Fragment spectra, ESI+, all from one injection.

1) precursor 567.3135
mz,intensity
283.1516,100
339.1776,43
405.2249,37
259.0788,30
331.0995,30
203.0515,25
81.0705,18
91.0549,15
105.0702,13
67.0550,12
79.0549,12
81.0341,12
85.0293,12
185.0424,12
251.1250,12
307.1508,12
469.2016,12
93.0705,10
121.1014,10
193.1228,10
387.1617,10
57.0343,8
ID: Ion C28H48NaO10+, likely [M+Na]+ of C28H48O10; structure open. Collision energy 27.5.
Peak formulas, by exact mass: 405.2249: C21H34NaO6+ | 387.1617: C16H28NaO9+ | 339.1776: C16H28NaO6+ | 331.0995: C12H20NaO9+ | 307.1508: C15H24NaO5+ | 283.1516: C13H24NaO5+ | 259.0788: C9H16NaO7+ | 251.1250: C12H20NaO4+ | 193.1228: C12H17O2+ | 185.0424: C6H10NaO5+ | 121.1014: C9H13+ | 105.0702: C8H9+ | 93.0705: C7H9+ | 91.0549: C7H7+ | 85.0293: C4H5O2+ | 81.0705: C6H9+ | 81.0341: C5H5O+ | 79.0549: C6H7+ | 67.0550: C5H7+ | 57.0343: C3H5O+

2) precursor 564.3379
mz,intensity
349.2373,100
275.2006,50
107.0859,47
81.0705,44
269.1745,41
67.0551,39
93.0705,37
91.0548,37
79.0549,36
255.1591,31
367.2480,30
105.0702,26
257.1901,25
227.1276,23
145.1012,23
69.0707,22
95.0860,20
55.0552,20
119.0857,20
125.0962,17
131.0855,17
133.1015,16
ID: Ion C27H50NO11+, likely [M+NH4]+ of C27H46O11; structure open. Collision energy 27.5.
Peak formulas, by exact mass: 367.2480: C21H35O5+ | 275.2006: C18H27O2+ | 269.1745: C15H25O4+ | 257.1901: C18H25O+ | 255.1591: C14H23O4+ | 227.1276: C12H19O4+ | 145.1012: C11H13+ | 133.1015: C10H13+ | 131.0855: C10H11+ | 125.0962: C8H13O+ | 119.0857: C9H11+ | 107.0859: C8H11+ | 105.0702: C8H9+ | 95.0860: C7H11+ | 93.0705: C7H9+ | 91.0548: C7H7+ | 81.0705: C6H9+ | 79.0549: C6H7+ | 69.0707: C5H9+ | 67.0551: C5H7+ | 55.0552: C4H7+

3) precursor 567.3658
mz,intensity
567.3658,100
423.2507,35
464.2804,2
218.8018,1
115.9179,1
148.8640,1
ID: Best ion formula, uncertain: C33H52NaO6+. Collision energy 27.5.
Peak formulas, by exact mass: 567.3658: C33H52NaO6+ precursor | 423.2507: C25H36NaO4+

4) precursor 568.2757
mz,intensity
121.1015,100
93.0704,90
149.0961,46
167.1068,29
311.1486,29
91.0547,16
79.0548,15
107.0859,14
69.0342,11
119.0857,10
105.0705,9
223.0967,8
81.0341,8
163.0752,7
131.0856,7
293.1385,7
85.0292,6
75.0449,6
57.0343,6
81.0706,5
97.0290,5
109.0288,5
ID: Best ion formula, uncertain: C28H42NO11+. Collision energy 27.5.
Peak formulas, by exact mass: 311.1486: C16H23O6+ | 293.1385: C16H21O5+ | 223.0967: C12H15O4+ | 167.1068: C10H15O2+ | 163.0752: C10H11O2+ | 149.0961: C10H13O+ | 131.0856: C10H11+ | 121.1015: C9H13+ | 119.0857: C9H11+ | 109.0288: C6H5O2+ | 107.0859: C8H11+ | 105.0705: C8H9+ | 97.0290: C5H5O2+ | 93.0704: C7H9+ | 91.0547: C7H7+ | 85.0292: C4H5O2+ | 81.0706: C6H9+ | 81.0341: C5H5O+ | 79.0548: C6H7+ | 75.0449: C3H7O2+ | 69.0342: C4H5O+ | 57.0343: C3H5O+

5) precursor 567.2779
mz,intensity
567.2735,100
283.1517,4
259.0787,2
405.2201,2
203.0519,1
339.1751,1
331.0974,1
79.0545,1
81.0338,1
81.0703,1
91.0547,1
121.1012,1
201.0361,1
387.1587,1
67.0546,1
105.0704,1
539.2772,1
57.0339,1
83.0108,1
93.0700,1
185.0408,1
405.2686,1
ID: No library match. No formula scored well. Low-mass fragments fit 121.1012 C9H13+, 105.0704 C8H9+, 93.0700 C7H9+, 91.0547 C7H7+, 81.0703 C6H9+, 81.0338 C5H5O+, 79.0545 C6H7+, 67.0546 C5H7+, 57.0339 C3H5O+. Commonly read as 91.0547 (benzyl or tropylium), though other structures fit. Collision energy 27.5.

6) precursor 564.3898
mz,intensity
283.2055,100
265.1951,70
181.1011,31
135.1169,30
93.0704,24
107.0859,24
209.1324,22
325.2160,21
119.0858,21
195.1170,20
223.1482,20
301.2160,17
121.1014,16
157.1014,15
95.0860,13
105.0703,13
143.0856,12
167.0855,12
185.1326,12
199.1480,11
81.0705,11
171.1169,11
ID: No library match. Formula candidates: C32H54NO7+ 0.90. Under C32H54NO7+: assigned ions: 301.2160 C20H29O2+, 283.2055 C20H27O+, 265.1951 C20H25+, 223.1482 C17H19+, 209.1324 C16H17+, 199.1480 C15H19+, 195.1170 C15H15+, 185.1326 C14H17+, 181.1011 C14H13+, 171.1169 C13H15+, 167.0855 C13H11+, 157.1014 C12H13+, 143.0856 C11H11+, 135.1169 C10H15+, 121.1014 C9H13+, 119.0858 C9H11+, 107.0859 C8H11+, 105.0703 C8H9+, 95.0860 C7H11+, 93.0704 C7H9+, 81.0705 C6H9+. Collision energy 27.5.

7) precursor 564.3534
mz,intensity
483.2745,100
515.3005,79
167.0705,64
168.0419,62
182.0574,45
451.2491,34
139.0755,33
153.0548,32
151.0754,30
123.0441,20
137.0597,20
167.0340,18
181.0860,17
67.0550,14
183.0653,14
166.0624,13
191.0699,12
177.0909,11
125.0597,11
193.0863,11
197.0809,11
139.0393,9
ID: Best ion formula, uncertain: C31H50NO8+. Collision energy 27.5.
Peak formulas, by exact mass: 515.3005: C30H43O7+ | 483.2745: C29H39O6+ | 451.2491: C28H35O5+ | 197.0809: C10H13O4+ | 193.0863: C11H13O3+ | 191.0699: C11H11O3+ | 183.0653: C9H11O4+ | 182.0574: C9H10O4+• | 181.0860: C10H13O3+ | 177.0909: C11H13O2+ | 168.0419: C8H8O4+• | 167.0705: C9H11O3+ | 167.0340: C8H7O4+ | 166.0624: C9H10O3+• | 153.0548: C8H9O3+ | 151.0754: C9H11O2+ | 139.0755: C8H11O2+ | 139.0393: C7H7O3+ | 137.0597: C8H9O2+ | 125.0597: C7H9O2+ | 123.0441: C7H7O2+ | 67.0550: C5H7+

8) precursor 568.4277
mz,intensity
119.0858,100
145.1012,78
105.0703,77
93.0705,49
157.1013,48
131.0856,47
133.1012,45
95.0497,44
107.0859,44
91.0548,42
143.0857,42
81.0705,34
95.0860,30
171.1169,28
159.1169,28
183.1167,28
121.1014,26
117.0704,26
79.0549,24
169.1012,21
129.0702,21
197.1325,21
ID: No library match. Formula candidates: C36H59NO2P+ 0.08. Low-mass fragments fit 171.1169 C13H15+, 169.1012 C13H13+, 159.1169 C12H15+, 157.1013 C12H13+, 145.1012 C11H13+, 143.0857 C11H11+, 133.1012 C10H13+, 131.0856 C10H11+, 129.0702 C10H9+, 121.1014 C9H13+, 119.0858 C9H11+, 117.0704 C9H9+, 107.0859 C8H11+, 105.0703 C8H9+, 95.0860 C7H11+, 95.0497 C6H7O+, 93.0705 C7H9+, 91.0548 C7H7+. Commonly read as 91.0548 (benzyl or tropylium), though other structures fit. Collision energy 27.5.

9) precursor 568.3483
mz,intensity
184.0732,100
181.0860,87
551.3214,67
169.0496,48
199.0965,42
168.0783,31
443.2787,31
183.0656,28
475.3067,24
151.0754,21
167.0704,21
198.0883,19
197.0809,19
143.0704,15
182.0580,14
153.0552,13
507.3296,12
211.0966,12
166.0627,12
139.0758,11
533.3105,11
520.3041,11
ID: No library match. Formula candidates: C30H50NO9+ 0.89. The first would be C30H46O9 as [M+NH4]+. Under C30H50NO9+: fragment formulas: 551.3214 C30H47O9+, 533.3105 C30H45O8+, 475.3067 C28H43O6+, 443.2787 C27H39O5+, 211.0966 C11H15O4+, 199.0965 C10H15O4+, 197.0809 C10H13O4+, 183.0656 C9H11O4+, 181.0860 C10H13O3+, 169.0496 C8H9O4+, 167.0704 C9H11O3+, 153.0552 C8H9O3+, 151.0754 C9H11O2+, 143.0704 C7H11O3+, 139.0758 C8H11O2+. Losses from the precursor: NH3 to 551.3214, H2O + NH3 to 533.3105. Collision energy 27.5.

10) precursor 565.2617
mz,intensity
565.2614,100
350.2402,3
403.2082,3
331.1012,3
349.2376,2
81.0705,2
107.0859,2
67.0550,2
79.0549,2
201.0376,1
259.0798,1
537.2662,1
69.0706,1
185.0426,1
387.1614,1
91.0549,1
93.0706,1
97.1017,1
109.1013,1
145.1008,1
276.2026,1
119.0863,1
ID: Best ion formula, uncertain: C27H42NaO11+. Collision energy 27.5.
Peak formulas, by exact mass: 565.2614: C27H42NaO11+ precursor | 537.2662: C26H42NaO10+ | 403.2082: C21H32NaO6+ | 349.2376: C21H33O4+ | 331.1012: C12H20NaO9+ | 259.0798: C9H16NaO7+ | 201.0376: C6H10NaO6+ | 185.0426: C6H10NaO5+ | 145.1008: C11H13+ | 119.0863: C9H11+ | 109.1013: C8H13+ | 107.0859: C8H11+ | 97.1017: C7H13+ | 93.0706: C7H9+ | 91.0549: C7H7+ | 81.0705: C6H9+ | 79.0549: C6H7+ | 69.0706: C5H9+ | 67.0550: C5H7+

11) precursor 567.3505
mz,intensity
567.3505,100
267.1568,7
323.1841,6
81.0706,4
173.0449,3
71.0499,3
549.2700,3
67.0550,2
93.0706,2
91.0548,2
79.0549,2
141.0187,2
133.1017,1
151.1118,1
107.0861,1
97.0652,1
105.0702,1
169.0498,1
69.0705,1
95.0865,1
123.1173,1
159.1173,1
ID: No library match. No formula scored well. Low-mass fragments fit 173.0449 C7H9O5+, 169.0498 C8H9O4+, 159.1173 C12H15+, 151.1118 C10H15O+, 141.0187 C6H5O4+, 133.1017 C10H13+, 123.1173 C9H15+, 107.0861 C8H11+, 105.0702 C8H9+, 97.0652 C6H9O+, 69.0705 C5H9+. Collision energy 27.5.

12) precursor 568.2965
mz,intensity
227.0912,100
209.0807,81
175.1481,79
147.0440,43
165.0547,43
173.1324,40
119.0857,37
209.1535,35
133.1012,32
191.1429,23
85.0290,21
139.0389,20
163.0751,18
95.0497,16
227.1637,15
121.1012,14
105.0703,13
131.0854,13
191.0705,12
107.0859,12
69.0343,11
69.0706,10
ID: Best ion formula, uncertain: C25H46NO13+. Collision energy 27.5.
Peak formulas, by exact mass: 227.1637: C13H23O3+ | 227.0912: C11H15O5+ | 209.1535: C13H21O2+ | 209.0807: C11H13O4+ | 191.1429: C13H19O+ | 191.0705: C11H11O3+ | 175.1481: C13H19+ | 173.1324: C13H17+ | 165.0547: C9H9O3+ | 163.0751: C10H11O2+ | 147.0440: C9H7O2+ | 139.0389: C7H7O3+ | 133.1012: C10H13+ | 131.0854: C10H11+ | 121.1012: C9H13+ | 119.0857: C9H11+ | 107.0859: C8H11+ | 105.0703: C8H9+ | 95.0497: C6H7O+ | 85.0290: C4H5O2+ | 69.0706: C5H9+ | 69.0343: C4H5O+

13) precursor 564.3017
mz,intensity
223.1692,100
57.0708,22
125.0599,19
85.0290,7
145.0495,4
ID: Ion C26H46NO12+, likely [M+NH4]+ of C26H42O12; structure open. Collision energy 27.5.
Chance of each structure for C26H42O12 [M+NH4]+: C=C(C)C1CCC2=C(C1)C(C)C(OC1OC(CO)C(O)C(O)C1OC1OC(CO)C(O)C(O)C1O)C(O)C2 0.12 | CC1C(=O)CC2C13CCC(C)(C(O)C3)C2(C)COC1OC(COC2OC(CO)C(O)C2O)C(O)C(O)C1O 0.07 | other 0.81
Peak formulas, by exact mass: 223.1692: C14H23O2+ | 125.0599: C7H9O2+ | 85.0290: C4H5O2+ | 57.0708: C4H9+

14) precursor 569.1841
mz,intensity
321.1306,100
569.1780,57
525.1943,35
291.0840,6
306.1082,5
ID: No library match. No formula scored well. Losses from the precursor: CO2 to 525.1943. Collision energy 27.5.

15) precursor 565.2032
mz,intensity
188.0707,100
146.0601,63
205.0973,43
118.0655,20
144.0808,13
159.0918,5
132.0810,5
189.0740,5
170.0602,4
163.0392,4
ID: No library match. Formula candidates: C26H33N2O12+ 0.44. Low-mass fragments fit 159.0918 C10H11N2+, 144.0808 C10H10N+, 118.0655 C8H8N+. Collision energy 27.5.

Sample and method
Organism listed for the study: Ardisia japonica
Instrument: Q Exactive
Project: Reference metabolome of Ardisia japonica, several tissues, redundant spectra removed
